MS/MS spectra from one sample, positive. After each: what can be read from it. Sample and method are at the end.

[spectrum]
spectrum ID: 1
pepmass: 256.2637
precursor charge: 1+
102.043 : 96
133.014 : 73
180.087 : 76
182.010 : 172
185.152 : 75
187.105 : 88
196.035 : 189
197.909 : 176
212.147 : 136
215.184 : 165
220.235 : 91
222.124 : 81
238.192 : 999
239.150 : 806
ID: Tentative composition C16H34NO+. A better scan would help confirm this. Observed at 34.5 min.

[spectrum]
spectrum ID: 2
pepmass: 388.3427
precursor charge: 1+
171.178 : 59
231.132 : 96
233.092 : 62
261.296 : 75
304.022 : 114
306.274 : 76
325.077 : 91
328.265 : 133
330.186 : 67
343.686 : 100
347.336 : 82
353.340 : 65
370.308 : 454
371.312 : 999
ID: Tentative composition C22H46NO4+. A better scan would help confirm this. Observed at 33.4 min.

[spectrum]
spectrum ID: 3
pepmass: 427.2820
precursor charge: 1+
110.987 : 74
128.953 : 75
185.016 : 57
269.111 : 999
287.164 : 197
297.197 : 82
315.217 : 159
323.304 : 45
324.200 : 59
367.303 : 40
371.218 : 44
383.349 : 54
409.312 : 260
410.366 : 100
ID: Tentative composition C25H40NaO4+. Another ion of the same compound would help confirm this. Observed at 34.3 min.

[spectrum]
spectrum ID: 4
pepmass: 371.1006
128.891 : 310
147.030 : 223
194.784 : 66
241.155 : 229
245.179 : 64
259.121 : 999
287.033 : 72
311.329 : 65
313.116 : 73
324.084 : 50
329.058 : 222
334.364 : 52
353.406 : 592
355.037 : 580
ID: Reads as siloxane background ion. A better scan would help confirm this. Observed at 34.3 min.

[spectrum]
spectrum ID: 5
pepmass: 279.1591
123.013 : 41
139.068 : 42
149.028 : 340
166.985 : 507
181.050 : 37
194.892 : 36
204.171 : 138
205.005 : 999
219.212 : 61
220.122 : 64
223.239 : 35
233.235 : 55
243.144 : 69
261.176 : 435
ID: Ion formula C16H23O4+; adduct and structure open. A better scan would help confirm this. Some main peaks are unassigned, so the spectrum may be mixed. Observed at 34.1 min.

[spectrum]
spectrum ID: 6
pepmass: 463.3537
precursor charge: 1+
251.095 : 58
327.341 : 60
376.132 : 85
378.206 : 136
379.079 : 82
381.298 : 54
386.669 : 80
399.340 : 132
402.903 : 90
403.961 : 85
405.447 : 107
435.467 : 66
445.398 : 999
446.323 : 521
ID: Tentative composition C27H47N2O4+. A better scan would help confirm this. Observed at 34.4 min.

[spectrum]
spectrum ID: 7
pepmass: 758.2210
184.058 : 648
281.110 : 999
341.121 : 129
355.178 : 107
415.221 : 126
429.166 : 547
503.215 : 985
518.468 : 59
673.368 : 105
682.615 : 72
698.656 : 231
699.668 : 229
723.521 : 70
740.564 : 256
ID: Reads as siloxane background ion. A better scan would help confirm this. Observed at 33.8 min.

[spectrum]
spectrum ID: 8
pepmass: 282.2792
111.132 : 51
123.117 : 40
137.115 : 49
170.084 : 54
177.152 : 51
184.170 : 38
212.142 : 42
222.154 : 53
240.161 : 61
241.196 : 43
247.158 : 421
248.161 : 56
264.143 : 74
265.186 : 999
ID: Tentative composition C18H36NO+. Some main peaks are unassigned, so the spectrum may be mixed. Observed at 34.6 min.

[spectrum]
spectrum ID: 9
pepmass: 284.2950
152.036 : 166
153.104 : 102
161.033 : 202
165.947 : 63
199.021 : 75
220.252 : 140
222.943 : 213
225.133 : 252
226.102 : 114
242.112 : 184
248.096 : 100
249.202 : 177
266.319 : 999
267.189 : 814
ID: Tentative composition C18H38NO+. Observed at 34.4 min.

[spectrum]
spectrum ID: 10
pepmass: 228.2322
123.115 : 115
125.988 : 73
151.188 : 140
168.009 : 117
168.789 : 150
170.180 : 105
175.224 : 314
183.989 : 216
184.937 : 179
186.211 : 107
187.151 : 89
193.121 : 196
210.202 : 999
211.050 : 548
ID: Tentative composition C14H30NO+. A better scan would help confirm this. Some main peaks are unassigned, so the spectrum may be mixed. Observed at 34.5 min.

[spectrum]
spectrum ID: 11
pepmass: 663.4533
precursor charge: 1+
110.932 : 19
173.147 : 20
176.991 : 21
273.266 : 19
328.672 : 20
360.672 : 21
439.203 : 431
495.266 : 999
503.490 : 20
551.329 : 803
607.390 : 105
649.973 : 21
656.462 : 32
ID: Likely Tris(2,4-di-tert-butylphenyl)phosphate, CC(C)(C)c1ccc(OP(=O)(Oc2ccc(C(C)(C)C)cc2C(C)(C)C)Oc2ccc(C(C)(C)C)cc2C(C)(C)C)c(C(C)(C)C)c1 or a close isomer (C42H63O4P, [M+H]+). Likely class: Organic phosphoric acids and derivatives. Observed at 34.7 min.
Candidates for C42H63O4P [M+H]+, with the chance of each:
0.40 Tris(2,4-di-tert-butylphenyl)phosphate, CC(C)(C)c1ccc(OP(=O)(Oc2ccc(C(C)(C)C)cc2C(C)(C)C)Oc2ccc(C(C)(C)C)cc2C(C)(C)C)c(C(C)(C)C)c1
0.04 tris(3,5-ditert-butylphenyl) phosphate, CC(C)(C)c1cc(OP(=O)(Oc2cc(C(C)(C)C)cc(C(C)(C)C)c2)Oc2cc(C(C)(C)C)cc(C(C)(C)C)c2)cc(C(C)(C)C)c1
0.56 not listed

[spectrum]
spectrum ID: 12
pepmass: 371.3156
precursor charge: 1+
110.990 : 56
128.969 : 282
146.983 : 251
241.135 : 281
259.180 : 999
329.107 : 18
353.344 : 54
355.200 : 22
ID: Ion formula C22H43O4+; adduct and structure open. A better scan would help confirm this. Some main peaks are unassigned, so the spectrum may be mixed. Observed at 33.2 min.

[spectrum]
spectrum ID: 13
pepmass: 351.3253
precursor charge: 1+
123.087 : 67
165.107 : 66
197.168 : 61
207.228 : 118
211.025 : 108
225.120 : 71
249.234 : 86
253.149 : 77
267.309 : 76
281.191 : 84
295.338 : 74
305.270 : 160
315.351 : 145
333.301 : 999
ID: Ion formula C23H43O2+; adduct and structure open. A better scan would help confirm this. Some main peaks are unassigned, so the spectrum may be mixed. Observed at 33.9 min.

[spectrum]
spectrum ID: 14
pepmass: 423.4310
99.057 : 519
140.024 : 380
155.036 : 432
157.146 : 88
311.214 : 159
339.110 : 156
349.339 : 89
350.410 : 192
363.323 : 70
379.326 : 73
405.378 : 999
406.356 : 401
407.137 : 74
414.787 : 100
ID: Tentative composition C27H55N2O+. A better scan would help confirm this. Some main peaks are unassigned, so the spectrum may be mixed. Observed at 33.1 min.

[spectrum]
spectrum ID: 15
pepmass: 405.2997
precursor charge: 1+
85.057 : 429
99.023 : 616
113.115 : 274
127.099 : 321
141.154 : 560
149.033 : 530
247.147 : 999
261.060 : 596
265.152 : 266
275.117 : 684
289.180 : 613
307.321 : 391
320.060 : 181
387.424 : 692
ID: Tentative composition C25H41O4+. A better scan would help confirm this. Some main peaks are unassigned, so the spectrum may be mixed. Observed at 34.7 min.

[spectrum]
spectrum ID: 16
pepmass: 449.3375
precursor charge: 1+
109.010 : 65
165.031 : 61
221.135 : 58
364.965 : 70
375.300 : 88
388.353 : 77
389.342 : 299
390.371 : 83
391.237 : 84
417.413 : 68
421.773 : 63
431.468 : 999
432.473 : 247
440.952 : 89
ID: Tentative composition C26H45N2O4+. A better scan would help confirm this. Observed at 34.0 min.

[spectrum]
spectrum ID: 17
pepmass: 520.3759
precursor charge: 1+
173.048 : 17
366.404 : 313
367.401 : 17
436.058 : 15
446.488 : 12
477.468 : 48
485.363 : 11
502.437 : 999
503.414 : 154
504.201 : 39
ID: Ion formula C27H55NO6P+; adduct and structure open. A better scan would help confirm this. Some main peaks are unassigned, so the spectrum may be mixed. Observed at 33.4 min.

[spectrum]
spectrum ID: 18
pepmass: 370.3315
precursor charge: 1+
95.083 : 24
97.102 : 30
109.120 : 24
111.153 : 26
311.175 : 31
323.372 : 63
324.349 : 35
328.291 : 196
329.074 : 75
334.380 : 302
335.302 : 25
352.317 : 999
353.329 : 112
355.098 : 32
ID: Tentative composition C22H44NO3+. Observed at 33.2 min.

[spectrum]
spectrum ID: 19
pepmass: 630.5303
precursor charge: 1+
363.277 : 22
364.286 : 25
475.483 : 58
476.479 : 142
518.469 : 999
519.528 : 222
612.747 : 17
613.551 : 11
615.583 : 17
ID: Reads as inorganic or metal-containing ion. A better scan would help confirm this. Observed at 33.2 min.

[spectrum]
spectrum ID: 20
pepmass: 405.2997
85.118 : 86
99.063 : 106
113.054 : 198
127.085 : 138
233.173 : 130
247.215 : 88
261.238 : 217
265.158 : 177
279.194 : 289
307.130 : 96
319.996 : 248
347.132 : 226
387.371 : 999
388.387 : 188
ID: Tentative composition C25H41O4+. A better scan would help confirm this. Some main peaks are unassigned, so the spectrum may be mixed. Observed at 33.6 min.

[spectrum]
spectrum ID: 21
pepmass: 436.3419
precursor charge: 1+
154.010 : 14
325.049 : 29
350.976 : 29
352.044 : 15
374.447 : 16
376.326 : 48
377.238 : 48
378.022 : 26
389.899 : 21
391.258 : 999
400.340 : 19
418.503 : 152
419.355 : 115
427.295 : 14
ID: Tentative composition C26H46NO4+. Some main peaks are unassigned, so the spectrum may be mixed. Observed at 33.9 min.

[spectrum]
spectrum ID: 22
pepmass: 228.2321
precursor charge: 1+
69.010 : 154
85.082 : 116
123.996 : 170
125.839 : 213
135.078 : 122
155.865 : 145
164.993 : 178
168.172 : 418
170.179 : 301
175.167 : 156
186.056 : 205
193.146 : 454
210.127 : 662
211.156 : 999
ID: Tentative composition C14H30NO+. A better scan would help confirm this. Observed at 33.5 min.

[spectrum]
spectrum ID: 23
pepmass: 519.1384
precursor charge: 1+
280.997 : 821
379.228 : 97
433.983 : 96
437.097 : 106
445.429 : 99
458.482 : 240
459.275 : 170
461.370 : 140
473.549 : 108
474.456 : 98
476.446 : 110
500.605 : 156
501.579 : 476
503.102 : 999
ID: Reads as siloxane background ion. A better scan would help confirm this. Observed at 33.6 min.

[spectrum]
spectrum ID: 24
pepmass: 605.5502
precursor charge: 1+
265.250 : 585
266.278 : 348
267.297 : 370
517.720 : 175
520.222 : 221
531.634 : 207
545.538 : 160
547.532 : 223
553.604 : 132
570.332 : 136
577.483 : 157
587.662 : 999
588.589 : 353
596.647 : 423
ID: Ion formula C39H73O4+; adduct and structure open. A better scan would help confirm this. Observed at 33.7 min.

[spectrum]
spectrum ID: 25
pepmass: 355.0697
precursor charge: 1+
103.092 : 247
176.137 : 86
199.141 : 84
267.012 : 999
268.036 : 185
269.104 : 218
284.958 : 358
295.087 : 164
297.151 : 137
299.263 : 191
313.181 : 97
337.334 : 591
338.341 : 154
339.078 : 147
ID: Reads as siloxane background ion. A better scan would help confirm this. Observed at 33.9 min.

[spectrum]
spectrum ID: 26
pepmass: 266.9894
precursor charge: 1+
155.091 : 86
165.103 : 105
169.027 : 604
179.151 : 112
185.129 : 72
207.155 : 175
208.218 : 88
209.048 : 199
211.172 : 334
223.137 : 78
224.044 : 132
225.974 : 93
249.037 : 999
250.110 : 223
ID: Reads as inorganic or metal-containing ion. A better scan would help confirm this. Observed at 34.0 min.

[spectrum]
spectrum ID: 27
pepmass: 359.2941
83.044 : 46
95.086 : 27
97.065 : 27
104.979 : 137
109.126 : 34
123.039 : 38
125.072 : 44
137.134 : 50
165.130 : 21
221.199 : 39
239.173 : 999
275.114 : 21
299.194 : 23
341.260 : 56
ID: Ion formula C24H39O2+; adduct and structure open. A better scan would help confirm this. Some main peaks are unassigned, so the spectrum may be mixed. Observed at 34.9 min.

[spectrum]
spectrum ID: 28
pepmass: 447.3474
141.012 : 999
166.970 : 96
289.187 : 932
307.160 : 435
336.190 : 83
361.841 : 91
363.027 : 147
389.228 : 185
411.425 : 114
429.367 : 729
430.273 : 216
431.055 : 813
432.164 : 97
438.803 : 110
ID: Tentative composition C28H47O4+. A better scan would help confirm this. Some main peaks are unassigned, so the spectrum may be mixed. Observed at 34.8 min.

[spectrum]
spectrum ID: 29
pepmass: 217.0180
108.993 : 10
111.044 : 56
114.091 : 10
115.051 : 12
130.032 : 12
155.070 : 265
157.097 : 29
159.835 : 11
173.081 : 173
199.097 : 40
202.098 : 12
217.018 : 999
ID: Low-mass fragments fit 111.044 C6H7O2+. Observed at 33.7 min.

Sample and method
Sample origin: Homo sapiens
Instrument: LTQ Orbitrap Velos
Study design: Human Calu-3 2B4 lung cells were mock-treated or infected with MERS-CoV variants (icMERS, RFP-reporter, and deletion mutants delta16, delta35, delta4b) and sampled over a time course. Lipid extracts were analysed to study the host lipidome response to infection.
Method: lipidomics, positive mode
Time: 0 hours
Treatment: MERS-CoV delta35 mutant infection
Material: Calu-3 2B4 cells
Project: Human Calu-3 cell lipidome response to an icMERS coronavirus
